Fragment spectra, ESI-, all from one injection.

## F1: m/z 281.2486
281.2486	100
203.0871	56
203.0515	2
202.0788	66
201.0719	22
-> The ion is C18H33O2-. Some main peaks are unassigned, so the spectrum may be mixed. Observed at 509 s. Collision energy 40.

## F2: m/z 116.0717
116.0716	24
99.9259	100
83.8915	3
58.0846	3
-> Ion formula probably C5H10NO2-. Some main peaks are unassigned, so the spectrum may be mixed. The spectrum may be mixed. Observed at 509 s. Collision energy 30.

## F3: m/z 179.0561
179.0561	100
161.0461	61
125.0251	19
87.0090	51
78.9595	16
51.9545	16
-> C6H11O6-; most likely C6H12O6 as [M-H]-. No structure assigned. Confidence 0.82. Observed at 510 s. Collision energy 30.
Annotated peaks: 87.0090: C3H3O3- (C3H8O3 lost) | 125.0251: C6H5O3- (3 H2O lost) | 161.0461: C6H9O5- (H2O lost) | 179.0561: C6H11O6- precursor
Possible structures for C6H12O6 [M-H]- (probability): myo-Inositol, OC1C(O)C(O)C(O)C(O)C1O: 36% | none of these: 64%

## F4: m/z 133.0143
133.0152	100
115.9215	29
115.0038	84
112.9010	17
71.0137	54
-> [M-H]- of C4H6O5, probably Malic acid, O=C(O)CC(O)C(=O)O. A better scan would help confirm this. Confidence 0.77. The spectrum may be mixed. Observed at 510 s. Collision energy 40.
Annotated peaks: 71.0137: C3H3O2- (CH2O3 lost) | 115.0038: C4H3O4- (H2O lost) | 133.0152: C4H5O5- precursor
Possible structures for C4H6O5 [M-H]- (probability): Malic acid, O=C(O)CC(O)C(=O)O: 77% | 2,3-dihydroxy-4-oxobutanoic acid, O=CC(O)C(O)C(=O)O: 3% | none of these: 20%

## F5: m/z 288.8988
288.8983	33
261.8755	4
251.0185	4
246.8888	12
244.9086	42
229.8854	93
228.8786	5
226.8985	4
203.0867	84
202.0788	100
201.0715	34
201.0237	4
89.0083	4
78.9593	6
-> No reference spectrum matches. No confident formula. Mass differences fit C2H2O to 246.8888, CO2 to 244.9086. Observed at 511 s. Collision energy 40.

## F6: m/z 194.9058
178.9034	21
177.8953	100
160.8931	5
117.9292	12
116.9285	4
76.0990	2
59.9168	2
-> Reads as inorganic or metal-containing ion. Confidence 0.80. Observed at 512 s. Collision energy 40.

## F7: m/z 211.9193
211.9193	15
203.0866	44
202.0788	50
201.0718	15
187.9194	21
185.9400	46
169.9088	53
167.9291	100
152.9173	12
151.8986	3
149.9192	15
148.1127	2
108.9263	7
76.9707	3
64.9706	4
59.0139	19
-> Reads as inorganic or metal-containing ion. Confidence 0.80. Observed at 512 s. Collision energy 40.

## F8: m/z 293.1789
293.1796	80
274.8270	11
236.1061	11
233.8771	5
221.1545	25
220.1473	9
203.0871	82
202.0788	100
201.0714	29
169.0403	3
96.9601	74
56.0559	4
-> Likely copper adduct ion: CuC14H32NO-. Confidence 0.62. Observed at 512 s. Collision energy 40.

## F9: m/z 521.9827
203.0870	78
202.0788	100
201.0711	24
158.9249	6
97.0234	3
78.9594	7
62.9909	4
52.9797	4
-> The ion is C10H15N5O14P3-. Observed at 513 s. Collision energy 40.

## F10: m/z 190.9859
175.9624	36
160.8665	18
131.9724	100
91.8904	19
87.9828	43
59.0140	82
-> Reads as inorganic or metal-containing ion. Confidence 0.80. Observed at 513 s. Collision energy 40.

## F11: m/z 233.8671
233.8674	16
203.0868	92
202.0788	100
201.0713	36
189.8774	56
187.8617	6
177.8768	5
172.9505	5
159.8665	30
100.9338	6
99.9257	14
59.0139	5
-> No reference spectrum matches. No confident formula. Mass differences fit CO2 to 189.8774, C2H2O3 to 159.8665. Observed at 514 s. Collision energy 40.

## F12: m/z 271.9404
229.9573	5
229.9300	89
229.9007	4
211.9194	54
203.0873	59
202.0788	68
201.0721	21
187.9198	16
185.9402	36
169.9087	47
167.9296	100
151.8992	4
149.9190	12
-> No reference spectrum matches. No confident formula. Mass differences fit C2H2O to 229.9300, C2H4O2 to 211.9194, C3H2O3 to 185.9402. Observed at 514 s. Collision energy 40.

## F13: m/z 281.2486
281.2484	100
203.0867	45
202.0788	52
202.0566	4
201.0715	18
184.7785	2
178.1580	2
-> The ion is C18H33O2-. Some main peaks are unassigned, so the spectrum may be mixed. Observed at 514 s. Collision energy 40.

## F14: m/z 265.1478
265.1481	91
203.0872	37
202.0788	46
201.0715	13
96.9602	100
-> Likely Dodecyl sulfate, CCCCCCCCCCCCOS(=O)(=O)O or a close isomer (C12H26O4S, [M-H]-). Class: Organic sulfuric acids and derivatives. Confidence 0.84. Observed at 514 s. Collision energy 40.
Annotated peaks: 96.9602: HO4S- | 265.1481: C12H25O4S- precursor
Possible structures for C12H26O4S [M-H]- (probability): Dodecyl sulfate, CCCCCCCCCCCCOS(=O)(=O)O: 84% | none of these: 16%

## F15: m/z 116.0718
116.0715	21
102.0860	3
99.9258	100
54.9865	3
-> Ion formula probably C5H10NO2-. Some main peaks are unassigned, so the spectrum may be mixed. The spectrum may be mixed. Observed at 515 s. Collision energy 30.

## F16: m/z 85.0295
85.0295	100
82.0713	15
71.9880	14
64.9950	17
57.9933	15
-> Ion formula probably C4H5O2-. The spectrum may be mixed. Observed at 515 s. Collision energy 10.

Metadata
Mass spectrometer: Thermo Orbitrap Exploris 120
Run type: pooled QC
Sample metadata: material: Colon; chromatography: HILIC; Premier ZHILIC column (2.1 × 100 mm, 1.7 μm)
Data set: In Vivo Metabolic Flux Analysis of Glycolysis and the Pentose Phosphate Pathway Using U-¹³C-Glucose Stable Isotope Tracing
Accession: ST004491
